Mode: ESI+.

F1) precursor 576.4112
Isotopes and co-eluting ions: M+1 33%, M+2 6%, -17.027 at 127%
strong (>30%): 89.060 [C4H9O2+] 133.086 [C6H13O3+] 277.216 [C18H29O2+] 57.070 [C4H9+] 233.190 [C16H25O+] 559.385 [C30H55O9+ (NH3 lost)] 121.065 [C8H9O+] 177.112 [C8H17O4+] 165.091 [C10H13O2+]
medium (5-30%): 447.258 [C22H39O9+ (C8H19N lost)] 147.080 [C10H11O+] 87.044 [C4H7O2+] 576.411 [precursor] 321.243 209.118 [C12H17O3+] 131.070 [C6H11O3+] 221.138 [C10H21O5+] 149.096 [C10H13O+]
weak (<5%): 191.107 255.159 175.097 359.208
Annotation: Tentatively Anapoe-X-114, CC(C)(C)CC(C)(C)c1ccc(OCCOCCOCCOCCOCCOCCOCCOCCO)cc1 (C30H54O9, [M+NH4]+). (p = 0.54). Eluted at 906 s. CE 32.
Structure candidates for C30H54O9 [M+NH4]+, most likely first: Anapoe-X-114, CC(C)(C)CC(C)(C)c1ccc(OCCOCCOCCOCCOCCOCCOCCOCCO)cc1, p=0.54; CCCCCCCCc1ccc(OCCOCCOCCOCCOCCOCCOCCOCCO)cc1, p=0.11; none of these, p=0.35

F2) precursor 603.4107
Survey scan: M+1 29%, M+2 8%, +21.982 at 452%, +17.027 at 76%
strong (>30%): 89.060 [C4H9O2+] 133.086 [C6H13O3+] 57.070 [C4H9+] 277.216 [C18H29O2+] 233.190 [C16H25O+] 121.065 [C8H9O+]
medium (5-30%): 165.091 [C10H13O2+] 177.111 87.044 [C4H7O2+] 147.081 [C10H11O+] 131.071 [C6H11O3+] 209.118 [C12H17O3+] 321.243 [C20H33O3+] 149.096 [C10H13O+]
weak (<5%): 259.206 [C18H27O+] 191.107 93.070 175.095 163.111 150.068 119.049 135.080
Annotation: Tentatively Igepal CA, CC(C)(C)CC(C)(C)c1ccc(OCCOCCOCCOCCOCCOCCOCCOCCOCCO)cc1 (C32H58O10, [M+H]+). Likely class: Benzene and substituted derivatives. (p = 0.58). Eluted at 906 s. CE 32.
Structure candidates for C32H58O10 [M+H]+, most likely first: Igepal CA, CC(C)(C)CC(C)(C)c1ccc(OCCOCCOCCOCCOCCOCCOCCOCCOCCO)cc1, p=0.58; none of these, p=0.42

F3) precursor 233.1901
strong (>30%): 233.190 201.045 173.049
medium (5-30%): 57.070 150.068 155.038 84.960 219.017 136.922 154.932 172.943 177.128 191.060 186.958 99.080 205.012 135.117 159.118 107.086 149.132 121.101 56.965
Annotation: Composition C16H25O+; not identified further. This ion alone may not settle the call. Some main peaks are unassigned, so the spectrum may be mixed. The spectrum may be mixed. Eluted at 907 s. CE 32.

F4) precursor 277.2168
strong (>30%): 277.216 [precursor] 57.070 [C4H9+] 235.170 [C15H23O2+ (C3H6 lost)] 233.189 [C16H25O+ (C2H4O lost)]
medium (5-30%): 208.884 72.937 121.065 [C8H9O+ (C10H20O lost)] 150.067 [C9H10O2+•] 190.873 149.096 [C10H13O+ (C8H16O lost)] 233.068 84.959 135.080 [C9H11O+ (C9H18O lost)] 107.086 [C8H11+ (C10H18O2 lost)] 248.927 189.044 191.880 206.871 177.128 [C12H17O+ (C6H12O lost)] 230.918 135.118 236.878
Annotation: Composition C18H29O2+; not identified further. A better scan would help confirm this. (p = 0.98) The spectrum may be mixed. Eluted at 907 s. CE 32.

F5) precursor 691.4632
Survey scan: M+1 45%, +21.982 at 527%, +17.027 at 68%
strong (>30%): 89.060 [C4H9O2+] 133.086 [C6H13O3+] 277.216 [C18H29O2+] 57.070 [C4H9+] 233.190 [C16H25O+]
medium (5-30%): 121.065 [C8H9O+] 87.044 [C4H7O2+] 177.111 [C8H17O4+] 147.081 [C10H11O+] 165.091 [C10H13O2+] 131.070 [C6H11O3+] 149.096 [C10H13O+] 175.095 321.243 [C20H33O3+] 209.118 [C12H17O3+]
weak (<5%): 259.205 [C18H27O+] 191.107 [C12H15O2+] 135.081 221.138 150.068 163.112 93.070
Annotation: Tentatively Octoxynol-11, CC(C)(C)CC(C)(C)c1ccc(OCCOCCOCCOCCOCCOCCOCCOCCOCCOCCOCCO)cc1 (C36H66O12, [M+H]+). Likely class: Benzene and substituted derivatives. (p = 0.53). Eluted at 909 s. CE 32.
Structure candidates for C36H66O12 [M+H]+, most likely first: Octoxynol-11, CC(C)(C)CC(C)(C)c1ccc(OCCOCCOCCOCCOCCOCCOCCOCCOCCOCCOCCO)cc1, p=0.53; CCCCCCCCc1ccc(OCCOCCOCCOCCOCCOCCOCCOCCOCCOCCOCCO)cc1, p=0.05; none of these, p=0.42

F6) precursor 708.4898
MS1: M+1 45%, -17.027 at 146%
strong (>30%): 89.060 [C4H9O2+] 133.086 [C6H13O3+] 277.216 [C18H29O2+] 57.070 [C4H9+] 233.190 [C16H25O+] 177.112 [C8H17O4+]
medium (5-30%): 87.044 [C4H7O2+] 121.065 [C8H9O+] 147.081 [C10H11O+] 165.091 [C10H13O2+] 131.070 [C6H11O3+] 321.242 [C20H33O3+] 708.490 [precursor] 175.096 [C8H15O4+] 691.464 [C36H67O12+ (NH3 lost)] 221.138 [C10H21O5+] 149.096 [C10H13O+] 209.117 [C12H17O3+] 191.108 [C12H15O2+] 259.205 [C18H27O+]
weak (<5%): 235.132 211.132
Annotation: Tentatively Octoxynol-11, CC(C)(C)CC(C)(C)c1ccc(OCCOCCOCCOCCOCCOCCOCCOCCOCCOCCOCCO)cc1 (C36H66O12, [M+NH4]+). Likely class: Benzene and substituted derivatives. (p = 0.65). Eluted at 909 s. CE 32.
Structure candidates for C36H66O12 [M+NH4]+, most likely first: Octoxynol-11, CC(C)(C)CC(C)(C)c1ccc(OCCOCCOCCOCCOCCOCCOCCOCCOCCOCCOCCO)cc1, p=0.65; CCCCCCCCc1ccc(OCCOCCOCCOCCOCCOCCOCCOCCOCCOCCOCCO)cc1, p=0.03; none of these, p=0.32

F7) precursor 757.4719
strong (>30%): 757.472 [precursor]
weak (<5%): 199.094 [C8H16NaO4+] 155.068 [C6H12NaO3+] 171.063 [C6H12NaO4+] 243.120 [C10H20NaO5+] 331.173 [C14H28NaO7+] 287.146 [C12H24NaO6+] 419.225 [C18H36NaO9+] 111.042 [C4H8NaO2+] 271.151 [C12H24NaO5+] 507.277 [C22H44NaO11+] 127.037 [C4H8NaO3+] 215.089 [C8H16NaO5+] 523.272 [C22H44NaO12+] 435.220 [C18H36NaO10+] 185.078 [C7H14NaO4+] 479.243 375.198 [C16H32NaO8+] 183.099 [C8H16NaO3+] 685.380 [C33H58NaO13+ (C5H12 lost)] 259.115 [C10H20NaO6+] 347.167 [C14H28NaO8+]
Annotation: Tentatively CC(C)(C)CC(C)(C)c1ccc(OCCOCCOCCOCCOCCOCCOCCOCCOCCOCCOCCOCCO)cc1 or a related isomer (C38H70O13, [M+Na]+). (p = 0.51) The spectrum may be mixed. Eluted at 910 s. CE 32.
Structure candidates for C38H70O13 [M+Na]+, most likely first: CC(C)(C)CC(C)(C)c1ccc(OCCOCCOCCOCCOCCOCCOCCOCCOCCOCCOCCOCCO)cc1, p=0.32; CCCCCCCCc1ccc(OCCOCCOCCOCCOCCOCCOCCOCCOCCOCCOCCOCCO)cc1, p=0.18; CC(C)(C)CC(C)(C)C(O)(COCCOCCOCCOCCOCCOCCOCCOCCOCCOCCOCCO)c1ccccc1, p=0.04; none of these, p=0.46

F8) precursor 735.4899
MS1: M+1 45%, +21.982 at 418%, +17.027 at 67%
strong (>30%): 89.060 [C4H9O2+] 133.086 [C6H13O3+] 277.216 [C18H29O2+] 57.070 [C4H9+] 233.190 [C16H25O+]
medium (5-30%): 87.044 [C4H7O2+] 121.065 [C8H9O+] 177.111 [C8H17O4+] 147.081 [C10H11O+] 165.091 [C10H13O2+] 131.070 [C6H11O3+] 149.096 [C10H13O+] 175.095 259.205 321.243 [C20H33O3+] 191.106 [C12H15O2+]
weak (<5%): 135.082 209.117 150.067 221.137 119.086 163.113
Annotation: Tentatively CC(C)(C)CC(C)(C)c1ccc(OCCOCCOCCOCCOCCOCCOCCOCCOCCOCCOCCOCCO)cc1 (C38H70O13, [M+H]+). (p = 0.52). Eluted at 911 s. CE 32.
Structure candidates for C38H70O13 [M+H]+, most likely first: CC(C)(C)CC(C)(C)c1ccc(OCCOCCOCCOCCOCCOCCOCCOCCOCCOCCOCCOCCO)cc1, p=0.52; CCCCCCCCc1ccc(OCCOCCOCCOCCOCCOCCOCCOCCOCCOCCOCCOCCO)cc1, p=0.06; none of these, p=0.42

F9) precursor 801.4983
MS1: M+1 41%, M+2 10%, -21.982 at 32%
strong (>30%): 801.498 [precursor]
medium (5-30%): 199.094 [C8H16NaO4+]
weak (<5%): 155.068 [C6H12NaO3+] 287.147 [C12H24NaO6+] 171.063 [C6H12NaO4+] 89.048 243.120 [C10H20NaO5+] 463.252 [C20H40NaO10+] 375.198 [C16H32NaO8+] 111.042 [C4H8NaO2+] 271.152 [C12H24NaO5+] 551.303 [C24H48NaO12+] 215.089 [C8H16NaO5+] 127.037 [C4H8NaO3+] 331.172 185.079 [C7H14NaO4+] 567.299 [C24H48NaO13+] 479.246 [C20H40NaO11+] 435.218 [C27H31O5+] 391.194 [C16H32NaO9+] 183.100 [C8H16NaO3+] 419.227
Annotation: Tentatively Triton X-100.13, CC(C)(C)CC(C)(C)c1ccc(OCCOCCOCCOCCOCCOCCOCCOCCOCCOCCOCCOCCOCCO)cc1 (C40H74O14, [M+Na]+). (p = 0.54). Eluted at 911 s. CE 32.
Structure candidates for C40H74O14 [M+Na]+, most likely first: Triton X-100.13, CC(C)(C)CC(C)(C)c1ccc(OCCOCCOCCOCCOCCOCCOCCOCCOCCOCCOCCOCCOCCO)cc1, p=0.54; CCCCCCCCc1ccc(OCCOCCOCCOCCOCCOCCOCCOCCOCCOCCOCCOCCOCCO)cc1, p=0.05; none of these, p=0.41

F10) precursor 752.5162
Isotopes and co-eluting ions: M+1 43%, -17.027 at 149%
strong (>30%): 89.060 [C4H9O2+ from *CCOCCO] 133.086 [C6H13O3+ from *CCOCCOCCO] 277.216 [C18H29O2+ from *CCOCCOc1ccc(C(C)(C)CC(C)(C)C)cc1] 57.070 [C4H9+ from *C(C)(C)C] 233.190 [C16H25O+ from *CCOc1ccc(C(C)(C)CC(C)(C)C)cc1] 177.112 [C8H17O4+ from *CCOCCOCCOCCO]
medium (5-30%): 87.044 [C4H7O2+] 121.065 [C8H9O+] 147.081 [C10H11O+] 131.070 [C6H11O3+] 165.092 [C10H13O2+] 321.242 [C20H33O3+ from *CCOCCOCCOc1ccc(C(C)(C)CC(C)(C)C)cc1] 175.096 [C8H15O4+] 752.514 [precursor] 221.138 [C10H21O5+ from *CCOCCOCCOCCOCCO] 149.097 [C10H13O+] 735.494 259.204
weak (<5%): 191.107 [C12H15O2+] 209.117 [C12H17O3+] 303.235 211.133 [C12H19O3+]
Annotation: Likely CC(C)(C)CC(C)(C)c1ccc(OCCOCCOCCOCCOCCOCCOCCOCCOCCOCCOCCOCCO)cc1 (C38H70O13, [M+NH4]+). Likely class: Benzene and substituted derivatives. (p = 0.73). Eluted at 911 s. CE 32.
Structure candidates for C38H70O13 [M+NH4]+, most likely first: CC(C)(C)CC(C)(C)c1ccc(OCCOCCOCCOCCOCCOCCOCCOCCOCCOCCOCCOCCO)cc1, p=0.73; CCCCCCCCc1ccc(OCCOCCOCCOCCOCCOCCOCCOCCOCCOCCOCCOCCO)cc1, p=0.04; none of these, p=0.23

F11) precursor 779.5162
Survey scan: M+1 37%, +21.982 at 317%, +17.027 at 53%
strong (>30%): 89.060 [C4H9O2+] 133.086 [C6H13O3+] 57.070 [C4H9+] 277.216 [C18H29O2+] 87.044 [C4H7O2+]
medium (5-30%): 233.190 [C16H25O+] 177.111 [C8H17O4+] 121.065 [C8H9O+] 147.081 [C10H11O+] 131.070 [C6H11O3+] 165.091 [C10H13O2+] 175.095 149.096 [C10H13O+] 321.244 [C20H33O3+]
weak (<5%): 191.106 259.206 [C18H27O+] 193.122 135.080 150.069 209.116 163.112 73.065
Annotation: Tentatively Triton X-100.13, CC(C)(C)CC(C)(C)c1ccc(OCCOCCOCCOCCOCCOCCOCCOCCOCCOCCOCCOCCOCCO)cc1 (C40H74O14, [M+H]+). Likely class: Benzene and substituted derivatives. (p = 0.53). Eluted at 911 s. CE 32.
Structure candidates for C40H74O14 [M+H]+, most likely first: Triton X-100.13, CC(C)(C)CC(C)(C)c1ccc(OCCOCCOCCOCCOCCOCCOCCOCCOCCOCCOCCOCCOCCO)cc1, p=0.53; CCCCCCCCc1ccc(OCCOCCOCCOCCOCCOCCOCCOCCOCCOCCOCCOCCOCCO)cc1, p=0.05; none of these, p=0.42

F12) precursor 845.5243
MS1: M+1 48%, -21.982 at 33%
strong (>30%): 845.524 [precursor]
weak (<5%): 199.094 [C8H16NaO4+] 93.940 243.120 [C10H20NaO5+] 419.226 [C18H36NaO9+] 155.068 [C6H12NaO3+] 287.148 [C12H24NaO6+] 507.279 171.063 [C6H12NaO4+] 595.332 331.172 [C14H28NaO7+] 111.042 [C4H8NaO2+] 271.152 [C12H24NaO5+] 523.272 [C22H44NaO12+] 611.326 127.037 [C4H8NaO3+] 215.088 375.199 [C16H32NaO8+] 435.219 567.301 [C26H47O13+] 93.955 479.246 [C20H40NaO11+]
Annotation: C42H78NaO15+; most likely C42H78O15 as [M+Na]+. No structure assigned. (p = 0.85). Eluted at 912 s. CE 32.
Structure candidates for C42H78O15 [M+Na]+, most likely first: Triton X-100.14, CC(C)(C)CC(C)(C)c1ccc(OCCOCCOCCOCCOCCOCCOCCOCCOCCOCCOCCOCCOCCOCCO)cc1, p=0.29; CCCCCCCCc1ccc(OCCOCCOCCOCCOCCOCCOCCOCCOCCOCCOCCOCCOCCOCCO)cc1, p=0.16; none of these, p=0.55

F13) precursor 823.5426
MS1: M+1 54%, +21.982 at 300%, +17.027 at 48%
strong (>30%): 89.060 [C4H9O2+] 133.086 [C6H13O3+] 277.216 [C18H29O2+] 87.044 [C4H7O2+]
medium (5-30%): 233.190 [C16H25O+] 177.111 [C8H17O4+] 121.065 [C8H9O+] 131.070 [C6H11O3+] 147.081 [C10H11O+] 165.091 [C10H13O2+] 175.096 [C8H15O4+] 149.097 [C10H13O+] 259.205 [C18H27O+] 321.245
weak (<5%): 191.107 [C12H15O2+] 117.091 [C6H13O2+] 221.140 163.113 150.068 235.135 209.118 193.123
Annotation: C42H79O15+; most likely C42H78O15 as [M+H]+. No structure assigned. (p = 0.82). Eluted at 912 s. CE 32.
Structure candidates for C42H78O15 [M+H]+, most likely first: Triton X-100.14, CC(C)(C)CC(C)(C)c1ccc(OCCOCCOCCOCCOCCOCCOCCOCCOCCOCCOCCOCCOCCOCCO)cc1, p=0.33; CCCCCCCCc1ccc(OCCOCCOCCOCCOCCOCCOCCOCCOCCOCCOCCOCCOCCOCCO)cc1, p=0.27; none of these, p=0.40

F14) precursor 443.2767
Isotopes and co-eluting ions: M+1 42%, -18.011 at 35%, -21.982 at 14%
strong (>30%): 443.279 [precursor] 397.271 [C24H38NaO3+ (CH2O2 lost)]
weak (<5%): 80.947 191.879 301.848 271.033
Annotation: Tentative composition C25H40NaO5+. (p = 0.72). Eluted at 919 s. CE 32.

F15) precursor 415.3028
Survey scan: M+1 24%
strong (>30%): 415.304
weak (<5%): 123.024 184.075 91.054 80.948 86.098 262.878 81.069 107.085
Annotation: Small ions: 107.085 C8H11+, 91.054 C7H7+, 81.069 C6H9+. Formula: undetermined. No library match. Eluted at 925 s. CE 32.

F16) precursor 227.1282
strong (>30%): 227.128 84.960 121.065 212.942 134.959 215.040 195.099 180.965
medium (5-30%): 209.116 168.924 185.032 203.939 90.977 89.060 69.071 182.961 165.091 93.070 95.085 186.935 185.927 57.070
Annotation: Tentative composition C12H19O4+. This spectrum alone may not be enough to confirm it. Some main peaks are unassigned, so the spectrum may be mixed. The spectrum may be mixed. Eluted at 927 s. CE 32.

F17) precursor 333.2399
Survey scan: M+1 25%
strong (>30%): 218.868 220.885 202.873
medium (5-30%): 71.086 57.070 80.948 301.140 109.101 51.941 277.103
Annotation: Small ions: 109.101 C8H13+, 71.086 C5H11+, 57.070 C4H9+. Formula: undetermined. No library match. Eluted at 930 s. CE 32.

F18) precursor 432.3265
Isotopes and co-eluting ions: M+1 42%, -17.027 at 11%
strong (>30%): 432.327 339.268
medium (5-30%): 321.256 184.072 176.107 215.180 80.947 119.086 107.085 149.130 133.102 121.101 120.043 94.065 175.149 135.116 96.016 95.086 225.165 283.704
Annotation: Small ions: 121.101 C9H13+, 119.086 C9H11+, 107.085 C8H11+, 95.086 C7H11+, 94.065 C6H8N+. Formula: undetermined. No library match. Eluted at 934 s. CE 32.

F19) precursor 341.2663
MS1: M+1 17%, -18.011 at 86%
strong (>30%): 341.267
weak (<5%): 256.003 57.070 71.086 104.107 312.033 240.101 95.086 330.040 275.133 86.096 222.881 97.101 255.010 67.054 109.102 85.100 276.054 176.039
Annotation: Small ions: 109.102 C8H13+, 104.107 C5H14NO+, 97.101 C7H13+, 95.086 C7H11+, 86.096 C5H12N+, 71.086 C5H11+, 67.054 C5H7+, 57.070 C4H9+. Formula: undetermined. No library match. Eluted at 936 s. CE 32.

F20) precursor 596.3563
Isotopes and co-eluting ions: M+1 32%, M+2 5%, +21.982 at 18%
strong (>30%): 184.073 [C5H15NO4P+]
medium (5-30%): 86.096 [C5H12N+] 596.357 [precursor] 125.000 [C2H6O4P+]
weak (<5%): 60.081
Annotation: Likely the lipid PC 20:1;O2 (C28H54NO10P, [M+H]+). (p = 0.77). Eluted at 937 s. CE 32.

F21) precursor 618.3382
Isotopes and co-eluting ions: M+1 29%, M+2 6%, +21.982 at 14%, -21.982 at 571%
strong (>30%): 435.272 [C23H40NaO6+ (C5H14NO4P lost)] 559.264 [C25H45NaO10P+ (C3H9N lost)] 618.339 [precursor] 146.982 [C2H5NaO4P+] 86.096 [C5H12N+]
medium (5-30%): 441.236 [C21H39NaO6P+ (C7H15NO4 lost)] 104.107 [C5H14NO+]
weak (<5%): 459.250 71.073 163.016 303.026 57.070 518.321 413.288 71.085
Annotation: A weak lead: PC 20:1;O2, C28H54NO10P, [M+Na]+. (p = 0.54). Eluted at 937 s. CE 32.

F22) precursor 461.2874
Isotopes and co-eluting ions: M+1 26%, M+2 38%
strong (>30%): 461.288 [precursor]
medium (5-30%): 443.276 [C25H40NaO5+ (H2O lost)]
weak (<5%): 80.948 71.086 [C5H11+] 184.073
Annotation: Tentative composition C25H42NaO6+. (p = 0.81). Eluted at 937 s. CE 32.

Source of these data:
Acquired on: Thermo Q Exactive HF-X Orbitrap
This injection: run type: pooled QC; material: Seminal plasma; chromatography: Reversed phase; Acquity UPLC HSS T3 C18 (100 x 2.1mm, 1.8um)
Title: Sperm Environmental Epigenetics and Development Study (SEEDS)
